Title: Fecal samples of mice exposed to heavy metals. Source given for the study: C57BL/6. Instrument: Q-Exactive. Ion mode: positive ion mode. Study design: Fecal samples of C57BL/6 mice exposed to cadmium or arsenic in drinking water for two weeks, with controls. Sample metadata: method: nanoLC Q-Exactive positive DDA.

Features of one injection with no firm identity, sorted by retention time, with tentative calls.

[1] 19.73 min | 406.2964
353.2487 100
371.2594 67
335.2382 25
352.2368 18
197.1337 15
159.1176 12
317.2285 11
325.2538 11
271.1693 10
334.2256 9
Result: [M+NH4]+ of C24H36O4; a weak lead is 3,12-Diketocholanic acid, CC(CCC(=O)O)C1CCC2C3CCC4CC(=O)CCC4(C)C3CC(=O)C12C or something close to it. Likely class: Steroids and steroid derivatives.
Peak assignments: 159.1176 = C12H15+ | 197.1337 = C15H17+ | 317.2285 = C24H29+ (loss of H11NO4) | 325.2538 = C23H33O+ (loss of CH7NO3) | 335.2382 = C24H31O+ (loss of H9NO3) | 353.2487 = C24H33O2+ (loss of 2 H2O + NH3) | 371.2594 = C24H35O3+ (loss of H2O + NH3)
Chance of each structure for C24H36O4 [M+NH4]+: 3,12-Diketocholanic acid, CC(CCC(=O)O)C1CCC2C3CCC4CC(=O)CCC4(C)C3CC(=O)C12C: 0.24 | 3,7-Diketocholanic acid, CC(CCC(=O)O)C1CCC2C3C(=O)CC4CC(=O)CCC4(C)C3CCC12C: 0.11 | 3,6-Diketocholanic acid, CC(CCC(=O)O)C1CCC2C3CC(=O)C4CC(=O)CCC4(C)C3CCC12C: 0.05 | 3beta-Hydroxy-19-oxochol-5-en-24-oic Acid, CC(CCC(=O)O)C1CCC2C3CC=C4CC(O)CCC4(C=O)C3CCC12C: 0.05 | 7,12-Dioxo-5beta-cholan-24-oic acid, CC(CCC(=O)O)C1CCC2C3C(=O)CC4CCCCC4(C)C3CC(=O)C12C: 0.04 | none of these: 0.51

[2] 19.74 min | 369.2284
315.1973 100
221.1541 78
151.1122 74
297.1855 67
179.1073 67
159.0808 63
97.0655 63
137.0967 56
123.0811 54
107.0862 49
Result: Ion C20H33O6+, likely [M+H]+ of C20H32O6; structure open.
Peak assignments: 97.0655 = C6H9O+ | 107.0862 = C8H11+ | 123.0811 = C8H11O+ | 137.0967 = C9H13O+ | 151.1122 = C10H15O+ | 159.0808 = C11H11O+ | 179.1073 = C11H15O2+ | 221.1541 = C14H21O2+ | 297.1855 = C20H25O2+ (loss of H8O4) | 315.1973 = C20H27O3+ (loss of 3 H2O)

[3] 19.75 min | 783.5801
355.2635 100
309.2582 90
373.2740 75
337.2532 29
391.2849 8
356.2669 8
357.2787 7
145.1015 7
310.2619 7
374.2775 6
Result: Tentative composition C48H79O8+. This spectrum alone may not be enough to confirm it.

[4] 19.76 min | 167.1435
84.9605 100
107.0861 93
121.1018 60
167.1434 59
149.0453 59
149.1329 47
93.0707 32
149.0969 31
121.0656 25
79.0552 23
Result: The ion is C11H19O+.
Peak assignments: 79.0552 = C6H7+ (loss of C5H12O) | 93.0707 = C7H9+ (loss of C4H10O) | 107.0861 = C8H11+ (loss of C3H8O) | 121.1018 = C9H13+ (loss of C2H6O) | 149.1329 = C11H17+ (loss of H2O) | 167.1434 = C11H19O+ (precursor)

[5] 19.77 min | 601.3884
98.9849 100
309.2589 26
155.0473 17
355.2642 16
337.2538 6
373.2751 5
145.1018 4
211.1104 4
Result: Tentative formulas, best first: C37H54NaO5+ (score 0.15, explains 92%).

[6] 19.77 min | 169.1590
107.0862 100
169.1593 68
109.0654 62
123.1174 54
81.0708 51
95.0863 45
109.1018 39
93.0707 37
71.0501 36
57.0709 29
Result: Ion C11H21O+, likely [M+H]+ of C11H20O; structure open.
Peak assignments: 57.0709 = C4H9+ | 71.0501 = C4H7O+ (loss of C7H14) | 81.0708 = C6H9+ (loss of C5H12O) | 95.0863 = C7H11+ (loss of C4H10O) | 107.0862 = C8H11+ (loss of C3H10O) | 109.1018 = C8H13+ (loss of C3H8O) | 123.1174 = C9H15+ (loss of C2H6O) | 169.1593 = C11H21O+ (precursor)

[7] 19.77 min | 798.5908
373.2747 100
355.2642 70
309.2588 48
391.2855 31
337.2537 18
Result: [2M+NH4]+ of C24H38O4; a weak lead is 12-Ketolithocholic acid, CC(CCC(=O)O)C1CCC2C3CCC4CC(O)CCC4(C)C3CC(=O)C12C or something close to it. Another ion of the same compound would help confirm this.
Peak assignments: 309.2588 = C23H33+ | 337.2537 = C24H33O+ | 355.2642 = C24H35O2+ | 373.2747 = C24H37O3+ | 391.2855 = C24H39O4+

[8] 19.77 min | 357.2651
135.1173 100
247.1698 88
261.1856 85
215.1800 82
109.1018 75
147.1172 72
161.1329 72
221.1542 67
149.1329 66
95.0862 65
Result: Tentative composition C20H37O5+. Another ion of the same compound would help confirm this.
Peak assignments: 95.0862 = C7H11+ | 109.1018 = C8H13+ | 135.1173 = C10H15+ | 147.1172 = C11H15+ | 149.1329 = C11H17+ | 161.1329 = C12H17+ | 261.1856 = C17H25O2+ (loss of C3H12O3)

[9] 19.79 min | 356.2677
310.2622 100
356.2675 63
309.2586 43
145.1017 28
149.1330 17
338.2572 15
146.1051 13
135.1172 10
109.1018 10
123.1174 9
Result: Tentative composition C24H35O2+. What was isolated is the M+1 isotope of that ion.

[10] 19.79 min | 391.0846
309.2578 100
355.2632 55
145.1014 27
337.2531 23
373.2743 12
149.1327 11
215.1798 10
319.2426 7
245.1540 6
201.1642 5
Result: Small ions: 149.1327 C11H17+, 145.1014 C11H13+.

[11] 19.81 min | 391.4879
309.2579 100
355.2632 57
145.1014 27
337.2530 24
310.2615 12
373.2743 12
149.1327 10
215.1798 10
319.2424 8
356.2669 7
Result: Small ions: 149.1327 C11H17+, 145.1014 C11H13+.

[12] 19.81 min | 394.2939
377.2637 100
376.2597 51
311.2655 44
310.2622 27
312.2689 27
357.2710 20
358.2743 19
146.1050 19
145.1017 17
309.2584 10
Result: Precursor loses 2 H2O to 358.2743. Small ions: 145.1017 C11H13+.

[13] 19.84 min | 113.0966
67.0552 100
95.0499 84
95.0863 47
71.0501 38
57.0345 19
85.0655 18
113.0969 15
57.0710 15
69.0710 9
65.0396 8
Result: Ion C7H13O+, likely [M+H]+ of C7H12O; structure open.
Peak assignments: 57.0345 = C3H5O+ (loss of C4H8) | 57.0710 = C4H9+ (loss of C3H4O) | 65.0396 = C5H5+ (loss of C2H8O) | 67.0552 = C5H7+ (loss of C2H6O) | 69.0710 = C5H9+ (loss of C2H4O) | 71.0501 = C4H7O+ (loss of C3H6) | 85.0655 = C5H9O+ (loss of C2H4) | 95.0863 = C7H11+ (loss of H2O) | 113.0969 = C7H13O+ (precursor)
Chance of each structure for C7H12O [M+H]+: 4-Heptenal, CCC=CCCC=O: 0.08 | 1-Hepten-3-one, C=CC(=O)CCCC: 0.04 | 3-ethylpenta-1,4-dien-3-ol, C=CC(O)(C=C)CC: 0.04 | 1,6-Heptadien-4-ol, C=CCC(O)CC=C: 0.03 | none of these: 0.81

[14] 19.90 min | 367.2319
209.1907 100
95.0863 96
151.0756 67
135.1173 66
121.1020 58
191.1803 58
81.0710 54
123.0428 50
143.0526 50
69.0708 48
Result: Small ions: 135.1173 C10H15+, 121.1020 C9H13+, 95.0863 C7H11+, 81.0710 C6H9+, 69.0708 C5H9+. Tentative formulas, best first: C21H35O3S+ (score 0.15, explains 91%).

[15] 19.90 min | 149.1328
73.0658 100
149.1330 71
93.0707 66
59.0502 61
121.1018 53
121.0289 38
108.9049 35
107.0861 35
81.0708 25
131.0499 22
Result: The ion is C11H17+.

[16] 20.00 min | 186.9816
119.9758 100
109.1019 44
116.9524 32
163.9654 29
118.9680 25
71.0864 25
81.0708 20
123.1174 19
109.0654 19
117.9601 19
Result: No confident match or formula.
